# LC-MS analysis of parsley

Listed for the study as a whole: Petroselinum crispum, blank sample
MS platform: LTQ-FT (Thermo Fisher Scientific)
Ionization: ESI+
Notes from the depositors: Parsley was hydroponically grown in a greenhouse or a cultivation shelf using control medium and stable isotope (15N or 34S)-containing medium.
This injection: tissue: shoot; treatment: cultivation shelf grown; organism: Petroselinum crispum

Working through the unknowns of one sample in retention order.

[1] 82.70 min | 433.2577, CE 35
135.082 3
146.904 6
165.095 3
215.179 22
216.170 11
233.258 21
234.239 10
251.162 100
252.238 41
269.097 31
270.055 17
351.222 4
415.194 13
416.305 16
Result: Tentative composition C25H37O6+. Some main peaks are unassigned, so the spectrum may be mixed.

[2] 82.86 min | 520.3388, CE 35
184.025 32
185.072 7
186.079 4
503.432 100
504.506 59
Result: Tentative composition C26H51NO7P+. A better scan would help confirm this. Some main peaks are unassigned, so the spectrum may be mixed.

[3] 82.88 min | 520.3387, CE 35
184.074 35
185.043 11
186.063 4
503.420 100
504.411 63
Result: Tentative composition C26H51NO7P+. A better scan would help confirm this. Some main peaks are unassigned, so the spectrum may be mixed.

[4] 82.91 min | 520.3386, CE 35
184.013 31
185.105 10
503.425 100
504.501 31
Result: Tentative composition C26H51NO7P+. Some main peaks are unassigned, so the spectrum may be mixed.

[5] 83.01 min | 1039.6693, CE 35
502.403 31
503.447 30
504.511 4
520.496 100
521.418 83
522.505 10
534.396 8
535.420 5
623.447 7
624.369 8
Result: Tentative composition C52H101N2O14P2+. Another ion of the same compound would help confirm this. Some main peaks are unassigned, so the spectrum may be mixed.

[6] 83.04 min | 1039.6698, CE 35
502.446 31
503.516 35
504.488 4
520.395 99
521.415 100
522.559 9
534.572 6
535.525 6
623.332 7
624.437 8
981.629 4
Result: Tentative composition C52H101N2O14P2+. Another ion of the same compound would help confirm this. Some main peaks are unassigned, so the spectrum may be mixed.

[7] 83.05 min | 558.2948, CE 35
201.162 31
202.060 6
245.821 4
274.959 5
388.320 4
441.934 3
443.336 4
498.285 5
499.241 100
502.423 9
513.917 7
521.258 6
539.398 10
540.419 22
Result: Tentative composition C26H50KNO7P+. Another ion of the same compound would help confirm this.

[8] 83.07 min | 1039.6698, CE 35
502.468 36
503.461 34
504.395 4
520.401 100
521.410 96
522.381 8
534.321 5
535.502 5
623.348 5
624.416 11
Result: Tentative composition C52H101N2O14P2+. Another ion of the same compound would help confirm this. Some main peaks are unassigned, so the spectrum may be mixed.
